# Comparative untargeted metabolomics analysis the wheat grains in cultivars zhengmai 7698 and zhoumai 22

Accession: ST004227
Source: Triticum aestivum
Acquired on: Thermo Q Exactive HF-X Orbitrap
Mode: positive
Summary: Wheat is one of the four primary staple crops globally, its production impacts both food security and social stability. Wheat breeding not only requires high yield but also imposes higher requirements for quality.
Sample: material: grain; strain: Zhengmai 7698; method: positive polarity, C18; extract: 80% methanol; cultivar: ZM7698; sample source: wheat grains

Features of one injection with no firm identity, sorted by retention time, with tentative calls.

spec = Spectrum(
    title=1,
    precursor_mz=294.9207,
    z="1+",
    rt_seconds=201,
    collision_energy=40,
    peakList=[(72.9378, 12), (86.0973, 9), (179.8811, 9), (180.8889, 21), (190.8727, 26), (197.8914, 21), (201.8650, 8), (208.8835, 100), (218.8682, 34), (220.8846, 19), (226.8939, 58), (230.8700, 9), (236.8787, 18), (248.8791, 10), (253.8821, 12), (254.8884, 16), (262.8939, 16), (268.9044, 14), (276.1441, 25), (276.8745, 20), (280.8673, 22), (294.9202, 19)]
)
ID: Likely inorganic or metal-containing ion. Estimated probability 0.80. The spectrum may be mixed.

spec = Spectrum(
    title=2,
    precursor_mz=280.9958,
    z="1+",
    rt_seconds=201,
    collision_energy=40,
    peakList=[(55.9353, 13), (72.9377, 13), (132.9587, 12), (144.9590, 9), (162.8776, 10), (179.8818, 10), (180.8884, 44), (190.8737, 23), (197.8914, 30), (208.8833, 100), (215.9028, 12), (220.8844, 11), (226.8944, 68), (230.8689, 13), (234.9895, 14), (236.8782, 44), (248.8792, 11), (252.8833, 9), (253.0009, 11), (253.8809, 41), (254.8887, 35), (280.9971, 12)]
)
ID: Likely inorganic or metal-containing ion. Estimated probability 0.80. The spectrum may be mixed.

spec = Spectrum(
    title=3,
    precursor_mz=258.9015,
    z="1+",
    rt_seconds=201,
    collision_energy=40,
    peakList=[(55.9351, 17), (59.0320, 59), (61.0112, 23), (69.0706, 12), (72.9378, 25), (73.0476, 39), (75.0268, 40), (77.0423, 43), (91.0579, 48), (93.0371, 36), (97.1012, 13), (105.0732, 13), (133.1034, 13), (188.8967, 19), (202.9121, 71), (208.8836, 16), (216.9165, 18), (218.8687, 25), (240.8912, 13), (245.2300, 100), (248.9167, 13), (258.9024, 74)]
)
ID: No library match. Formula: undetermined. The spectrum may be mixed.

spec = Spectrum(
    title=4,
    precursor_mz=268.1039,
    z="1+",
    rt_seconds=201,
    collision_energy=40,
    peakList=[(136.0616, 100, "C5H6N5+ protonated adenine"), (268.1041, 13, "C10H14N5O4+ precursor")]
)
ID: [M+H]+ of C10H13N5O4, probably Adenosine, Nc1ncnc2c1ncn2C1OC(CO)C(O)C1O. Estimated probability 0.75.
Candidates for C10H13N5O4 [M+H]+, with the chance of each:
0.75 Adenosine, Nc1ncnc2c1ncn2C1OC(CO)C(O)C1O
0.25 none of these

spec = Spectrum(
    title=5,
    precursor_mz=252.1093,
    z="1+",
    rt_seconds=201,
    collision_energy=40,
    peakList=[(117.0548, 4), (136.0617, 100, "C5H6N5+"), (137.0660, 2), (162.0775, 2), (214.9853, 2), (252.1093, 6, "C10H14N5O3+ precursor")]
)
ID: [M+H]+ of C10H13N5O3; best candidate, uncertain: Deoxyadenosine, Nc1ncnc2c1ncn2C1CC(O)C(CO)O1. Estimated probability 0.56.
Candidates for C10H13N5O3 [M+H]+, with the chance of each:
0.56 Deoxyadenosine, Nc1ncnc2c1ncn2C1CC(O)C(CO)O1
0.05 5'-deoxyadenosine, CC1OC(n2cnc3c(N)ncnc32)C(O)C1O
0.39 none of these

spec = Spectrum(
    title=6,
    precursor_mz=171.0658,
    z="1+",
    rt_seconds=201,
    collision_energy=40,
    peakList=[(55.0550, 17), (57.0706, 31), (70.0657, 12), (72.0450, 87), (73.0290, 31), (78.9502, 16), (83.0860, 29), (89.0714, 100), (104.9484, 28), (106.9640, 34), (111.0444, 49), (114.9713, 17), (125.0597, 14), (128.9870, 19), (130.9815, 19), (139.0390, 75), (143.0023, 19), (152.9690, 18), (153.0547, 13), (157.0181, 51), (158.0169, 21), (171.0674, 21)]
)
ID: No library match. Formula: undetermined. Mass differences fit CH4O to 139.0390, C2H4O2 to 111.0444. By mass alone: 111.0444 C6H7O2+, 89.0714 C3H9N2O+, 83.0860 C6H11+, 73.0290 C3H5O2+, 57.0706 C4H9+, 55.0550 C4H7+. The spectrum may be mixed.

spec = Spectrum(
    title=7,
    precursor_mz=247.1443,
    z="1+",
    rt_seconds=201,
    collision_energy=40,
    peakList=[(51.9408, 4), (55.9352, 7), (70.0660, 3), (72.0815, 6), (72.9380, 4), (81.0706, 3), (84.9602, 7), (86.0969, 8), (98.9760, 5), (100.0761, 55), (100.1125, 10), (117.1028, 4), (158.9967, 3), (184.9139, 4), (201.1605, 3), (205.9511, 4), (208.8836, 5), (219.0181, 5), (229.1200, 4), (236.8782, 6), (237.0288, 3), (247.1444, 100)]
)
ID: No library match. Formula candidates: C14H19N2O2+ (score 0.56, explains 44%). The first would be C14H18N2O2 as [M+H]+. Assuming C14H19N2O2+: main product ions: 117.1028 C5H13N2O+, 100.1125 C6H14N+, 100.0761 C5H10NO+, 86.0969 C5H12N+, 81.0706 C6H9+, 72.0815 C4H10N+, 70.0660 C4H8N+. The spectrum may be mixed.

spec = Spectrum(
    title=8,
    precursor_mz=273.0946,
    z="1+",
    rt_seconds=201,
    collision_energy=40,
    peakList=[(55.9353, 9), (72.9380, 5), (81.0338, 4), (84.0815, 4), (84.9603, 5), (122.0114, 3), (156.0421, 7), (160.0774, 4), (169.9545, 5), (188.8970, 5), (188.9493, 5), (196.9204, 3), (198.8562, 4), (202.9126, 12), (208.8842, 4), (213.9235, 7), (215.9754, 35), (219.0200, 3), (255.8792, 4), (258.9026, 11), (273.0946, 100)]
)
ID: Likely inorganic or metal-containing ion. A better scan would help confirm this. Estimated probability 0.78.

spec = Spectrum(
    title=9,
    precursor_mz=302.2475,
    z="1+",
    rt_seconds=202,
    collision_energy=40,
    peakList=[(55.0550, 8, "C4H7+"), (64.0633, 4), (83.0860, 6, "C6H11+"), (149.1555, 5), (164.1072, 11, "C10H14NO+"), (220.1704, 13, "C14H22NO+"), (302.2472, 100, "C20H32NO+ precursor")]
)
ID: Ion formula probably C20H32NO+. Estimated probability 0.67.

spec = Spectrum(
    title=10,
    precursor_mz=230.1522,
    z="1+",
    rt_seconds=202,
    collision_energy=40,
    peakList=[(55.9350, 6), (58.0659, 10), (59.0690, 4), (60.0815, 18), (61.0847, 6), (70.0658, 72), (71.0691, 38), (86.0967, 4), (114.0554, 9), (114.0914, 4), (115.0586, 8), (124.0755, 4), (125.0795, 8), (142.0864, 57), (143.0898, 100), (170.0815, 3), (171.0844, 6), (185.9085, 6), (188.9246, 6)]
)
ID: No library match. Formula: undetermined. By mass alone: 114.0554 C5H8NO2+, 70.0658 C4H8N+, 60.0815 C3H10N+, 58.0659 C3H8N+. The spectrum may be mixed.

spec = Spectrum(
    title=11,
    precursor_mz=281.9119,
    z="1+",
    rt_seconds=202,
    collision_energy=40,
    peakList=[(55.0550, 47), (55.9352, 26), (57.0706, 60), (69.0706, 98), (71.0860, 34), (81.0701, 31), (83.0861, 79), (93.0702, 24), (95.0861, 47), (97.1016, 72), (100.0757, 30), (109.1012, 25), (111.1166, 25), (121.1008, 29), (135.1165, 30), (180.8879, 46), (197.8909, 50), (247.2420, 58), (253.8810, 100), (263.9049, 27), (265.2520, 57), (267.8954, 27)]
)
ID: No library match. Formula: undetermined. Mass differences fit C2H4 to 253.8810. By mass alone: 81.0701 C6H9+, 71.0860 C5H11+, 69.0706 C5H9+, 57.0706 C4H9+, 55.0550 C4H7+. The spectrum may be mixed.

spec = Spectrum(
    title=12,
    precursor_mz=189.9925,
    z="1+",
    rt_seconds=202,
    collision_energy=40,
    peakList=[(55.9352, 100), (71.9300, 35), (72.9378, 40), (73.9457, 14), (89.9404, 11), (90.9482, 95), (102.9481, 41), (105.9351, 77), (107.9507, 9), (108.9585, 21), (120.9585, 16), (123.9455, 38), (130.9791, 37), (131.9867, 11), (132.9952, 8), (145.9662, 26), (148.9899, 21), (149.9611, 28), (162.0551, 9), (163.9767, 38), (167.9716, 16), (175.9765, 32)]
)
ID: Likely inorganic or metal-containing ion. Estimated probability 0.80.

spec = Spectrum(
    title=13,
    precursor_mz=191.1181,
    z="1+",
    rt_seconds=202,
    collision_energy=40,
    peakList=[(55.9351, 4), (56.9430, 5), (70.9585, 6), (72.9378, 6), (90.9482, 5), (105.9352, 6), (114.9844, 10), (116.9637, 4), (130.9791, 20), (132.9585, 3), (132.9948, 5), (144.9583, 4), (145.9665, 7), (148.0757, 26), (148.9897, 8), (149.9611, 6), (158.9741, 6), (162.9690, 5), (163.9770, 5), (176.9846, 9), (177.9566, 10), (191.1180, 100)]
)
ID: Likely inorganic or metal-containing ion. Estimated probability 0.80. The spectrum may be mixed.

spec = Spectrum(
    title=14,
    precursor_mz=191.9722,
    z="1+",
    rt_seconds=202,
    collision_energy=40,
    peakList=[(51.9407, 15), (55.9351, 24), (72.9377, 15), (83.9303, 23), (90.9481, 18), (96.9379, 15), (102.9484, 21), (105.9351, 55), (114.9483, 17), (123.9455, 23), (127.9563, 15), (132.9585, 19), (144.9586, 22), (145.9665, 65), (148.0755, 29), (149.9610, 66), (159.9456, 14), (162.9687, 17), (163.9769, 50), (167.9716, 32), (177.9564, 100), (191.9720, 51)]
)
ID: Likely inorganic or metal-containing ion. Estimated probability 0.80. The spectrum may be mixed.

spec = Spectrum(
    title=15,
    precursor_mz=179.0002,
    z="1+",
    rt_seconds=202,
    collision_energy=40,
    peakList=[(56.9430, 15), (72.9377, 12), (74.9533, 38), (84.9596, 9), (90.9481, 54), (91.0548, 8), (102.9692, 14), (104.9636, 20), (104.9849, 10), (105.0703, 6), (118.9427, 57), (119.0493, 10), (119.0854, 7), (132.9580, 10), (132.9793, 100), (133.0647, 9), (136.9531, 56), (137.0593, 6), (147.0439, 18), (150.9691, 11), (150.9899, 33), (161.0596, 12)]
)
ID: Likely inorganic or metal-containing ion. Estimated probability 0.80. The spectrum may be mixed.
